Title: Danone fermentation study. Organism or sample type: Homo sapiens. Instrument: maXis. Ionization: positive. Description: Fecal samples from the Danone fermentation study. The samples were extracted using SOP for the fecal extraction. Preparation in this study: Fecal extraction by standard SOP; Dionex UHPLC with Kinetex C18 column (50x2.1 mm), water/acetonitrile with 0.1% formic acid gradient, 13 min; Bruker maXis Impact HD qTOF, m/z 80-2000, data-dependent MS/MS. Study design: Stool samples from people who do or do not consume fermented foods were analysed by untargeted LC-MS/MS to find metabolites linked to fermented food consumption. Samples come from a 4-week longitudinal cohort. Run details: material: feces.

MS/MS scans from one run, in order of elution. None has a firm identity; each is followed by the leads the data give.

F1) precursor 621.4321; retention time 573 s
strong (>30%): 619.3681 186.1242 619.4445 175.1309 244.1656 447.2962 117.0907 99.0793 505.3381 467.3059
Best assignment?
Fragments with one fitting formula: 117.0907 C6H13O2+.

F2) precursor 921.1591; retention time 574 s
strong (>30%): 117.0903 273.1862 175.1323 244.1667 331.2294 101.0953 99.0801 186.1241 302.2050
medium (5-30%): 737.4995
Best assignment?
Fragments with one fitting formula: 99.0801 C6H11O+.

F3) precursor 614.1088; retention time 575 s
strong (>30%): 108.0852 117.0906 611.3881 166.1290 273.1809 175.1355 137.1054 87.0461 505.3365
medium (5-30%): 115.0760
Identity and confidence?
Fragments with one fitting formula: 117.0906 C6H13O2+.

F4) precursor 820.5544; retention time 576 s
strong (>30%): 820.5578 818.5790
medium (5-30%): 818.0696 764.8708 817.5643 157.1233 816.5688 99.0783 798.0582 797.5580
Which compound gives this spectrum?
No annotation.

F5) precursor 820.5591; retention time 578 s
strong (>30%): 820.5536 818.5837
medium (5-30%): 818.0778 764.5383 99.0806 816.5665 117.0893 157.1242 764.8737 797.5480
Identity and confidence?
Fragments with one fitting formula: 99.0806 C6H11O+.

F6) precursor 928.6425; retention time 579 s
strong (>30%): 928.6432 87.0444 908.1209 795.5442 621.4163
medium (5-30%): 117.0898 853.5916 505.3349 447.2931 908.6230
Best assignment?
Fragments with one fitting formula: 87.0444 C4H7O2+.

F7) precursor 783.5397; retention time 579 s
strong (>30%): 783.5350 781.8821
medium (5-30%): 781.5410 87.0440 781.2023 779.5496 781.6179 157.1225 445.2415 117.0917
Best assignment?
Fragments with one fitting formula: 157.1225 C9H17O2+, 87.0440 C4H7O2+.

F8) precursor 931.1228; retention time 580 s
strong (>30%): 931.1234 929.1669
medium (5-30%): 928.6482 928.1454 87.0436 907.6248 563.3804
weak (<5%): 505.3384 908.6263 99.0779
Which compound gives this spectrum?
Fragments with one fitting formula: 87.0436 C4H7O2+.
